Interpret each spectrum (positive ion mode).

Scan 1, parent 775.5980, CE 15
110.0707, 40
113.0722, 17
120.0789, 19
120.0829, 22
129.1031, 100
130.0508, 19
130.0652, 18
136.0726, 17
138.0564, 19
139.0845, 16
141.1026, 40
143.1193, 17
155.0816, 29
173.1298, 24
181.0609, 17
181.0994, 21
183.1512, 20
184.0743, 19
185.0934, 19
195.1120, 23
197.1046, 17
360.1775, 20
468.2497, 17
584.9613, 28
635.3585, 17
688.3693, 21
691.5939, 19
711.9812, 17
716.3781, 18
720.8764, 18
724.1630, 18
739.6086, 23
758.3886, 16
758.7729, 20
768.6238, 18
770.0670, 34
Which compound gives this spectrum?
Fragments with one fitting formula: 141.1026 C7H13N2O+, 130.0652 C9H8N+, 130.0508 C5H8NO3+, 129.1031 C6H13N2O+, 110.0707 C5H8N3+. No formula scored well. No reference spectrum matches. The spectrum may be mixed. RT 614 s.

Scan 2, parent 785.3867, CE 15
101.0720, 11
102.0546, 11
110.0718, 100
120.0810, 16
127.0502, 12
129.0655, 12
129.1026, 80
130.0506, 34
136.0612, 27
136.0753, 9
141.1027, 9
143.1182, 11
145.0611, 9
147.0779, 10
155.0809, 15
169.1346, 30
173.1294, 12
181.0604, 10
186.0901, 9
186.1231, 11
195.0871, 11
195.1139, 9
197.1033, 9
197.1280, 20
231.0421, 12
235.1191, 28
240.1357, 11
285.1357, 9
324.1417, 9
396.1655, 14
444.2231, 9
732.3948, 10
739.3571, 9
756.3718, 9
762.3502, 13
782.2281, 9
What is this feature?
Fragments with one fitting formula: 169.1346 C9H17N2O+, 130.0506 C5H8NO3+, 129.1026 C6H13N2O+, 127.0502 C5H7N2O2+, 120.0810 C8H10N+. No formula scored well. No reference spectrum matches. The spectrum may be mixed. RT 589 s.

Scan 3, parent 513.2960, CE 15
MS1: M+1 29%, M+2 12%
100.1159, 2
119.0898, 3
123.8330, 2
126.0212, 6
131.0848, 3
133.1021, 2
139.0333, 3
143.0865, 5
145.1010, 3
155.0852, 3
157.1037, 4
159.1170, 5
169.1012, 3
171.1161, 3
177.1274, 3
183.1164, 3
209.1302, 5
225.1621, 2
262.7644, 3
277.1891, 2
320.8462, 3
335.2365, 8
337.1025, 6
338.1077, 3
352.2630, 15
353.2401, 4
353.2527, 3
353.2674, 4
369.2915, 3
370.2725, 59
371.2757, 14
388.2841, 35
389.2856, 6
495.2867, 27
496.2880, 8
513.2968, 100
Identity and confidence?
Fragments with one fitting formula: 169.1012 C13H13+, 159.1170 C12H15+, 145.1010 C11H13+, 143.0865 C11H11+. No formula scored well. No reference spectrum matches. RT 594 s.

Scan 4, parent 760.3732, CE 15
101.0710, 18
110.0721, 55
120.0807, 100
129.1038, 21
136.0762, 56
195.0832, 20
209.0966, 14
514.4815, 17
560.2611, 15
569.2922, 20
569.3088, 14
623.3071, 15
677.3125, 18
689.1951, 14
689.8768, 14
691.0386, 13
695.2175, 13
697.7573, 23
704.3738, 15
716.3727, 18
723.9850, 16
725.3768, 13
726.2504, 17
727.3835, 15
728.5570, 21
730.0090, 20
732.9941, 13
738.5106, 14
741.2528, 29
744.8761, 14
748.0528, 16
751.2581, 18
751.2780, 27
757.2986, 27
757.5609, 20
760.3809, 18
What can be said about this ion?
Fragments with one fitting formula: 136.0762 C8H10NO+, 120.0807 C8H10N+, 101.0710 C4H9N2O+. No formula scored well. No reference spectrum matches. The spectrum may be mixed. RT 621 s.

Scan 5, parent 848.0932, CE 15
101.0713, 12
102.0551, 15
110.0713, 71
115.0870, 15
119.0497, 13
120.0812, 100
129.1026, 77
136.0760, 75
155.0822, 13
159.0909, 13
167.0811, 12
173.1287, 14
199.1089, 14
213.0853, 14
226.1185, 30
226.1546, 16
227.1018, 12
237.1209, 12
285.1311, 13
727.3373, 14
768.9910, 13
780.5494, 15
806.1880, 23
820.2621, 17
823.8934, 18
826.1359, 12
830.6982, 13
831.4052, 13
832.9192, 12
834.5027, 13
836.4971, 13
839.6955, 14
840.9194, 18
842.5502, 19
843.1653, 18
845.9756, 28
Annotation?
Fragments with one fitting formula: 136.0760 C8H10NO+, 129.1026 C6H13N2O+, 120.0812 C8H10N+, 110.0713 C5H8N3+, 102.0551 C4H8NO2+. No formula scored well. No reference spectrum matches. The spectrum may be mixed. RT 621 s.

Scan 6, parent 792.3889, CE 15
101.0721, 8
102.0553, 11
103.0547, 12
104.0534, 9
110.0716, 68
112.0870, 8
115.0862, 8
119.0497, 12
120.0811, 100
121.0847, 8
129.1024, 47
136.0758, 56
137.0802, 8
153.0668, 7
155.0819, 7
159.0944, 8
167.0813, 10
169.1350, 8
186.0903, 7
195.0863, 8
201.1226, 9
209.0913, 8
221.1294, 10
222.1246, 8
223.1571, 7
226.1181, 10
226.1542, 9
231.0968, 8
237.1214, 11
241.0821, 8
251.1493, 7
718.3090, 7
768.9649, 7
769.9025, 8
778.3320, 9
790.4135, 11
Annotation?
Fragments with one fitting formula: 129.1024 C6H13N2O+, 120.0811 C8H10N+, 112.0870 C5H10N3+, 103.0547 C8H7+, 102.0553 C4H8NO2+. No formula scored well. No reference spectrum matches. The spectrum may be mixed. RT 620 s.

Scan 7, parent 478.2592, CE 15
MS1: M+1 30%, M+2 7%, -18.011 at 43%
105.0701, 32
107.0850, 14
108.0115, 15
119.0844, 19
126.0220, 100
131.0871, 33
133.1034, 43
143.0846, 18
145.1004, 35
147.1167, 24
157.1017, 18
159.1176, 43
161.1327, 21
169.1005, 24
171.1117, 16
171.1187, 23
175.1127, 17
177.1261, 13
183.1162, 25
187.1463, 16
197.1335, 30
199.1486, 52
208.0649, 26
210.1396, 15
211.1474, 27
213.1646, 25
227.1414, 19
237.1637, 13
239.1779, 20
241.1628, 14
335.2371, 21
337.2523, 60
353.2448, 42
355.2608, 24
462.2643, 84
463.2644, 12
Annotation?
Tentative composition C26H40NO5S+. Another ion of the same compound would help confirm this. RT 617 s.

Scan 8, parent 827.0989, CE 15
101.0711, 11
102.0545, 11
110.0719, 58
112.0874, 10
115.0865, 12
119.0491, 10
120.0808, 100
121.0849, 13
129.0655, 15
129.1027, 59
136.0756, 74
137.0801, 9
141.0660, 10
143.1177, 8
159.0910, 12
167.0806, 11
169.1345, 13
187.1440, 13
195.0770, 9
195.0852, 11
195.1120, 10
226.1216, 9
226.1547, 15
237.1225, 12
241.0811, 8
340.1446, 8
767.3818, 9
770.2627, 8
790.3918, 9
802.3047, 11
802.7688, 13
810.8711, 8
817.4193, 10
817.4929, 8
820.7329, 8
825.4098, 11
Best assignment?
Fragments with one fitting formula: 169.1345 C9H17N2O+, 129.1027 C6H13N2O+, 129.0655 C5H9N2O2+, 120.0808 C8H10N+, 115.0865 C5H11N2O+. No formula scored well. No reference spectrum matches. The spectrum may be mixed. RT 620 s.

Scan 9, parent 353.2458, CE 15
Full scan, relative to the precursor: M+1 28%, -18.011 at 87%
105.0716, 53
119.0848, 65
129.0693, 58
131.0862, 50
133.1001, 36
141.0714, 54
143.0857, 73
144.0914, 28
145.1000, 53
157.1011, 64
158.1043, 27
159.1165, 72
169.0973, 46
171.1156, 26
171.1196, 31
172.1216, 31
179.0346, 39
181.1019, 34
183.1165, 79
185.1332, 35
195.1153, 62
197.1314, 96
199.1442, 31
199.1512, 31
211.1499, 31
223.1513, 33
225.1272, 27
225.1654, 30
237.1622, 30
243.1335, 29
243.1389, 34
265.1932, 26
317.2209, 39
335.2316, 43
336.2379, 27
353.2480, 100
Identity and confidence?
Fragments with one fitting formula: 159.1165 C12H15+, 157.1011 C12H13+, 143.0857 C11H11+, 131.0862 C10H11+. No formula scored well. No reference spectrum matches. RT 636 s.

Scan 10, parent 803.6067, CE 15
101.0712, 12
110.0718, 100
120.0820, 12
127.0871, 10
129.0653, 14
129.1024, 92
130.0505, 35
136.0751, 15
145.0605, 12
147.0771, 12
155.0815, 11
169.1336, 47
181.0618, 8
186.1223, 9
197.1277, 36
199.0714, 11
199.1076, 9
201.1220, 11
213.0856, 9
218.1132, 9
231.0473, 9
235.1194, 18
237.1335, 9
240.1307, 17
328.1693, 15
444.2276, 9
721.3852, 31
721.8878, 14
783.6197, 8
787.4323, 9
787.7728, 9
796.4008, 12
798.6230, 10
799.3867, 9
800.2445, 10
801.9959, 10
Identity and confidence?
Fragments with one fitting formula: 147.0771 C5H11N2O3+, 145.0605 C5H9N2O3+, 130.0505 C5H8NO3+, 129.0653 C5H9N2O2+, 101.0712 C4H9N2O+. No formula scored well. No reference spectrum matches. The spectrum may be mixed. RT 590 s.

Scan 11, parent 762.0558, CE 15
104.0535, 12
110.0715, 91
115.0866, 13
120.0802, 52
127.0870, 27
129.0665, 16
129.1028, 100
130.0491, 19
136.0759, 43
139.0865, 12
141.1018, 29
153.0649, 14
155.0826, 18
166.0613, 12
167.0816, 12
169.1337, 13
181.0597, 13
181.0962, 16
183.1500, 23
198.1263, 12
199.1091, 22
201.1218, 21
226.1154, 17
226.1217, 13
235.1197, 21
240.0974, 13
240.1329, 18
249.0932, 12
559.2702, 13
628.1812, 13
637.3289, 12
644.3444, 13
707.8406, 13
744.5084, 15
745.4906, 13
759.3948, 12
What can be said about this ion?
Fragments with one fitting formula: 136.0759 C8H10NO+, 129.1028 C6H13N2O+, 127.0870 C6H11N2O+, 120.0802 C8H10N+, 110.0715 C5H8N3+. No formula scored well. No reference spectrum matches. The spectrum may be mixed. RT 608 s.

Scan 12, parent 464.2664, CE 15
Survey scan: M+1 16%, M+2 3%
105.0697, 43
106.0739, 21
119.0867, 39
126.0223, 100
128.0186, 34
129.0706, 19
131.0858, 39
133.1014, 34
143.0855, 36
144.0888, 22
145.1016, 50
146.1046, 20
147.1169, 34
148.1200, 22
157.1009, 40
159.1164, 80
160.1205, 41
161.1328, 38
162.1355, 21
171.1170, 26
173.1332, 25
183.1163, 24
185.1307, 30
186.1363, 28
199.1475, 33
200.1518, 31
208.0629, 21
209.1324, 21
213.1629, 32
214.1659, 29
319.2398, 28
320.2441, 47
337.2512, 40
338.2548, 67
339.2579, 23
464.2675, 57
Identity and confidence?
Fragments with one fitting formula: 159.1164 C12H15+, 157.1009 C12H13+, 145.1016 C11H13+, 131.0858 C10H11+, 105.0697 C8H9+. No formula scored well. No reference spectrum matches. RT 629 s.

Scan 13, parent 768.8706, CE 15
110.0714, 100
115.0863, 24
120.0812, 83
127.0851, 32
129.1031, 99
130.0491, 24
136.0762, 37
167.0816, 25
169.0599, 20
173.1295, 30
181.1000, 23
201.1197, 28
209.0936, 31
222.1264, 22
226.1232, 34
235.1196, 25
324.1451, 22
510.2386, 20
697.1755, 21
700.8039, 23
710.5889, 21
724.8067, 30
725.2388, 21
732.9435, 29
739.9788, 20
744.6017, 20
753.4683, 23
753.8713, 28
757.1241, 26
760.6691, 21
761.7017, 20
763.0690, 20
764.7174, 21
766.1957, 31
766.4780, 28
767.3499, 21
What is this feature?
Fragments with one fitting formula: 136.0762 C8H10NO+, 129.1031 C6H13N2O+, 120.0812 C8H10N+, 115.0863 C5H11N2O+, 110.0714 C5H8N3+. No formula scored well. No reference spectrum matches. The spectrum may be mixed. RT 609 s.

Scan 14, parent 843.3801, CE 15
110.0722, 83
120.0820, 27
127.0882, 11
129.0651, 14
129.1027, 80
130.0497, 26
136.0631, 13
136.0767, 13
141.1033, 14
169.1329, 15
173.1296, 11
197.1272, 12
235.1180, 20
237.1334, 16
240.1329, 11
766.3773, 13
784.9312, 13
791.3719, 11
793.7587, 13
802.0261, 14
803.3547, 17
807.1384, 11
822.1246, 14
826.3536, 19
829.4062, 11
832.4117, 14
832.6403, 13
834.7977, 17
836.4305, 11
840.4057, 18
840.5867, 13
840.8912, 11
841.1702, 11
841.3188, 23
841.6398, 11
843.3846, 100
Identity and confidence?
Fragments with one fitting formula: 141.1033 C7H13N2O+, 136.0767 C8H10NO+, 130.0497 C5H8NO3+, 129.1027 C6H13N2O+. No formula scored well. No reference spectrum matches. The spectrum may be mixed. RT 595 s.

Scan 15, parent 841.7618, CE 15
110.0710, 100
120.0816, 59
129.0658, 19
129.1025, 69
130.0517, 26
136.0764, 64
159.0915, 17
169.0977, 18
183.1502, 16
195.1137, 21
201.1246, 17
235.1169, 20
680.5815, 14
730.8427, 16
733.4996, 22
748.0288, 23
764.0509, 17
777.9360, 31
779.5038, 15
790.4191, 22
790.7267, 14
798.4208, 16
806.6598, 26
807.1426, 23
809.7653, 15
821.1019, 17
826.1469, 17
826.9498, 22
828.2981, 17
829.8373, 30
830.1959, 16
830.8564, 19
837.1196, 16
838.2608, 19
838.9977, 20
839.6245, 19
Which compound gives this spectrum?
Fragments with one fitting formula: 136.0764 C8H10NO+, 129.1025 C6H13N2O+, 129.0658 C5H9N2O2+, 120.0816 C8H10N+, 110.0710 C5H8N3+. No formula scored well. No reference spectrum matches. The spectrum may be mixed. RT 618 s.

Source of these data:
Instrument: Waters SYNAPT G2-S
